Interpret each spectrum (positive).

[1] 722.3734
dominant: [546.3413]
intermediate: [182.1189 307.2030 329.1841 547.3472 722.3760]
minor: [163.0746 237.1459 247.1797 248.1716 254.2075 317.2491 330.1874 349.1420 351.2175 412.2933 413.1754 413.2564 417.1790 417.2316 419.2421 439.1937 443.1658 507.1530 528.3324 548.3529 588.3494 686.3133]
Precursor loses C6H8O6 to 546.3413. Tentative composition C35H57NNaO13+. RT = 262 s

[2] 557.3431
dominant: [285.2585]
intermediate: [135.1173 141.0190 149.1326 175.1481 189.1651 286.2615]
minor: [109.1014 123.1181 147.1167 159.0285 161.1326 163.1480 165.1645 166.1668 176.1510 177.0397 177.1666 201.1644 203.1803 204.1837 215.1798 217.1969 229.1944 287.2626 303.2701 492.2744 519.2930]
Ion C28H49N2O9+, likely [M+NH4]+ of C28H45NO9; structure open. RT = 304 s

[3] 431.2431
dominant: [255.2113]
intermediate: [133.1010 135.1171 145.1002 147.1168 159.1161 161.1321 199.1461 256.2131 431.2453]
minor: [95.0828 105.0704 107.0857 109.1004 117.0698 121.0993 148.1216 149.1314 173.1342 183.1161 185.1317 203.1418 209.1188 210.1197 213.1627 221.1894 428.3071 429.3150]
[M+H-2H2O]+ of C25H38O8; probably Androsterone glucuronide, CC12CCC3C(CCC4CC(OC5OC(C(=O)O)C(O)C(O)C5O)CCC43C)C1CCC2=O or a near isomer. Class: Steroids and steroid derivatives. RT = 291 s.
Ranked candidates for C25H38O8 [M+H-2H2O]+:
  0.80 Androsterone glucuronide, CC12CCC3C(CCC4CC(OC5OC(C(=O)O)C(O)C(O)C5O)CCC43C)C1CCC2=O
  0.06 5alpha-dihydrotestosterone 17-O-(beta-glucuronate), CC12CCC(=O)CC1CCC1C2CCC2(C)C(OC3OC(C(=O)O)C(O)C(O)C3O)CCC12
  0.14 other

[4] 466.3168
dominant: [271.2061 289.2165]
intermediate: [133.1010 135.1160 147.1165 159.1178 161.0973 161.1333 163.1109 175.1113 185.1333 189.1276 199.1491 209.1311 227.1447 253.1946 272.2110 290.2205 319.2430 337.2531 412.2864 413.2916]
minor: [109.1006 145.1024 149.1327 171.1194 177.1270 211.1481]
Tentative composition C26H44NO6+. RT = 264 s

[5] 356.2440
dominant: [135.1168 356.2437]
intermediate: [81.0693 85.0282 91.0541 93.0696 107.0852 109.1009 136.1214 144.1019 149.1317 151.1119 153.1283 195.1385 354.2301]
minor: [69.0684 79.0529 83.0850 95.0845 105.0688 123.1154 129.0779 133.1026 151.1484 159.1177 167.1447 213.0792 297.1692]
Ion C19H34NO5+, likely [M+H]+ of C19H33NO5; structure open. RT = 261 s

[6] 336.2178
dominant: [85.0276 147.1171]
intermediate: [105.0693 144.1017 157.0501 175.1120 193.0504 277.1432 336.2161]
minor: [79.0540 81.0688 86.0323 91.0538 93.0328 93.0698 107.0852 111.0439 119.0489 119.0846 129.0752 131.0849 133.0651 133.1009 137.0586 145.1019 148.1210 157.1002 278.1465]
Precursor loses C3H9N to 277.1432. Peaks explained: 277.1432 C16H21O4+, 147.1171 C11H15+, 105.0693 C8H9+, 85.0276 C4H5O2+. Tentatively the lipid CAR 12:4 (C19H29NO4, [M+H]+). RT = 257 s

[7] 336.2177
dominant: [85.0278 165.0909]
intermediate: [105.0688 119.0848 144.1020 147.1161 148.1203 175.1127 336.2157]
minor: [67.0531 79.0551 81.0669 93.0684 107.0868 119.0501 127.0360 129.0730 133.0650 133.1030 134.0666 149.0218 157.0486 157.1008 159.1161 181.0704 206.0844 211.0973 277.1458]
Tentatively the lipid CAR 12:4 (C19H29NO4, [M+H]+). RT = 255 s

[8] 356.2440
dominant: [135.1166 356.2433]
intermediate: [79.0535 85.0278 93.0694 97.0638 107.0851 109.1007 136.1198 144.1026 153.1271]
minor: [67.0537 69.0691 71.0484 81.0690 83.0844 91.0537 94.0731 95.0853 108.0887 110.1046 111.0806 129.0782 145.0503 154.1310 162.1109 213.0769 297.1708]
Ion C19H34NO5+, likely [M+H]+ of C19H33NO5; structure open. RT = 259 s

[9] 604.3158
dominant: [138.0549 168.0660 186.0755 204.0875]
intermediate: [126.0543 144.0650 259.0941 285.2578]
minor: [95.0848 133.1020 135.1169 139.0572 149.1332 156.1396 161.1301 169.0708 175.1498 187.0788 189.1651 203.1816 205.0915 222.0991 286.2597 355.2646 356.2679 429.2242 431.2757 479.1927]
Small ions: 144.0650 C6H10NO3+, 138.0549 C7H8NO2+, 135.1169 C10H15+. No confident formula. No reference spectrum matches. RT = 248 s

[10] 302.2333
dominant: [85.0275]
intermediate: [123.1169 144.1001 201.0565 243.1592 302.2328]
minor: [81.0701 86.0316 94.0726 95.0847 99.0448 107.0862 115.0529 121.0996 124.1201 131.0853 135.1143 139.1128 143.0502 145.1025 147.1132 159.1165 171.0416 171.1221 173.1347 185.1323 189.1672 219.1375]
Precursor loses C3H9N to 243.1592. Tentative composition C16H32NO4+. RT = 258 s

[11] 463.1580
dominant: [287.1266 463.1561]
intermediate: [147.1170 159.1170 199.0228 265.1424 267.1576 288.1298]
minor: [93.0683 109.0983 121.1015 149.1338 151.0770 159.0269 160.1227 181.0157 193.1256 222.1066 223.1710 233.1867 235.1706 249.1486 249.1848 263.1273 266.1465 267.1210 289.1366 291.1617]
Main product ions: 287.1266 C17H19O4+, 267.1576 C15H23O4+, 265.1424 C15H21O4+, 159.1170 C12H15+. Ion C21H28NaO10+, likely [M+Na]+ of C21H28O10; structure open. RT = 227 s.
Ranked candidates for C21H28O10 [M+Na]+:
  0.30 gamma-CEHC glucuronide, Cc1c(OC2OC(C(=O)O)C(O)C(O)C2O)cc2c(c1C)OC(C)(CCC(=O)O)CC2
  0.70 other

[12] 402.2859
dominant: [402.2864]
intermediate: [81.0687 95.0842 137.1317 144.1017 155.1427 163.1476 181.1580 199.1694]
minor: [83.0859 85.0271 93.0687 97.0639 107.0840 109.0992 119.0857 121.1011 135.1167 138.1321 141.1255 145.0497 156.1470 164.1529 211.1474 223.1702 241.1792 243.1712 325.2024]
Ion C21H40NO6+, likely [M+H]+ of C21H39NO6; structure open. RT = 274 s

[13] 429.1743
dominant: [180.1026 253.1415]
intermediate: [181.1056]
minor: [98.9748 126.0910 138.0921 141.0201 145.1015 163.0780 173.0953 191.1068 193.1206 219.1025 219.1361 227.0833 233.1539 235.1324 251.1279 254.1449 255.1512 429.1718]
Precursor loses C6H8O6 to 253.1415. The ion is C18H30NaO10+. A better scan would help confirm this. Much of the strong signal is not assigned to this ion. RT = 220 s

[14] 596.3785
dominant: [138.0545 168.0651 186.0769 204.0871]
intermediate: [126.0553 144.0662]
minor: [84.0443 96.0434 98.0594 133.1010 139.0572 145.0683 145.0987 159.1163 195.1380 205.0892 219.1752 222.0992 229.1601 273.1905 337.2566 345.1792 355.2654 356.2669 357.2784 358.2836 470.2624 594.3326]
[M+H]+ of C32H53NO9; a weak lead is CC(=O)NC1C(OC2CC3C4CCC(C(C)CCC(=O)O)C4(C)CCC3C3(C)CCC(O)CC23)OC(CO)C(O)C1O or something close to it. Class: Steroids and steroid derivatives. RT = 279 s.
Ranked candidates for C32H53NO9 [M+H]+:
  0.11 CC(=O)NC1C(OC2CC3C4CCC(C(C)CCC(=O)O)C4(C)CCC3C3(C)CCC(O)CC23)OC(CO)C(O)C1O
  0.08 CC(=O)NC1C(OC2CCC3(C)C(C2)CC(O)C2C3CCC3(C)C(C(C)CCC(=O)O)CCC23)OC(CO)C(O)C1O
  0.05 CC(=O)NC1C(OC2CC3CC(O)CCC3(C)C3CCC4(C)C(C(C)CCC(=O)O)CCC4C23)OC(CO)C(O)C1O
  0.05 CC(=O)NC1C(OC2CCC3(C)C(CCC4C3CC(O)C3(C)C(C(C)CCC(=O)O)CCC43)C2)OC(CO)C(O)C1O
  0.04 CC(=O)NC1C(OC2CCC3(C)C(C2)C(O)CC2C4CCC(C(C)CCC(=O)O)C4(C)CCC23)OC(CO)C(O)C1O
  0.67 other

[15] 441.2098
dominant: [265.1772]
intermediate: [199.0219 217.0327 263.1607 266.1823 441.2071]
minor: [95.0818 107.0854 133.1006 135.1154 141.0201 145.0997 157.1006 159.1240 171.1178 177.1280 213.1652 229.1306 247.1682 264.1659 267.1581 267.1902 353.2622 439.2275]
Precursor loses C6H8O6 to 265.1772. Ion C20H34NaO9+, likely [M+Na]+ of C20H34O9; structure open. RT = 276 s

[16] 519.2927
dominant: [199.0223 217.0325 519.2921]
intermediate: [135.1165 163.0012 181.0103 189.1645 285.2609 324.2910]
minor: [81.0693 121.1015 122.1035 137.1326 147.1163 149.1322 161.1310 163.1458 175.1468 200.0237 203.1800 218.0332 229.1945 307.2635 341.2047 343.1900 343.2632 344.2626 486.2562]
The ion is C27H44NaO8+. RT = 304 s

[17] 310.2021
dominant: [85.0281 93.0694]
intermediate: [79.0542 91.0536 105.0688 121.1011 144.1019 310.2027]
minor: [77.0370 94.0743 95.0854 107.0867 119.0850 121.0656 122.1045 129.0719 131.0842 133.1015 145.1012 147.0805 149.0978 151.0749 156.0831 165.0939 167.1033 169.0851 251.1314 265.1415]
Tentatively the lipid CAR 10:3 (C17H27NO4, [M+H]+). RT = 231 s

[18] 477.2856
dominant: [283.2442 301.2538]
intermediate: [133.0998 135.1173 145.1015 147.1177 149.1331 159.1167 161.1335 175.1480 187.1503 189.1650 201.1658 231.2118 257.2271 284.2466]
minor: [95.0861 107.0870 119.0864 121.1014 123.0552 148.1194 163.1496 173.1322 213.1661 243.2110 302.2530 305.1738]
Precursor loses C6H8O6 to 301.2538. Tentative composition C27H41O7+. Another ion of the same compound would help confirm this. RT = 315 s

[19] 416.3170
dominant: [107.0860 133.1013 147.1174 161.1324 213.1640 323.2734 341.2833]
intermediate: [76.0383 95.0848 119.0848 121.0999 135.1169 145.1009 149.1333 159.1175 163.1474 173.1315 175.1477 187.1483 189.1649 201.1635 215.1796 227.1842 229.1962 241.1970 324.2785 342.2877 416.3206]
Precursor loses C2H5NO2 to 341.2833. [M+H-H2O]+ of C26H43NO4; probably Glycolithocholic acid, CC(CCC(=O)NCC(=O)O)C1CCC2C3CCC4CC(O)CCC4(C)C3CCC12C or a near isomer. Class: Steroids and steroid derivatives. RT = 308 s.
Ranked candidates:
  0.31 Glycolithocholic acid, CC(CCC(=O)NCC(=O)O)C1CCC2C3CCC4CC(O)CCC4(C)C3CCC12C as [M+H-H2O]+
  0.03 CC(CCC(=O)NCC(=O)O)C1CCC2C3CCC4CC=CCC4(C)C3CCC12C as [M+H]+ (in silico)
  0.66 other

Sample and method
Organism: Homo sapiens
MS platform: maXis
Treatment: before probiotic supplement
Method: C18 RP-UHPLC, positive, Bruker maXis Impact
Clinical group: pregnant
Material: urine
Title: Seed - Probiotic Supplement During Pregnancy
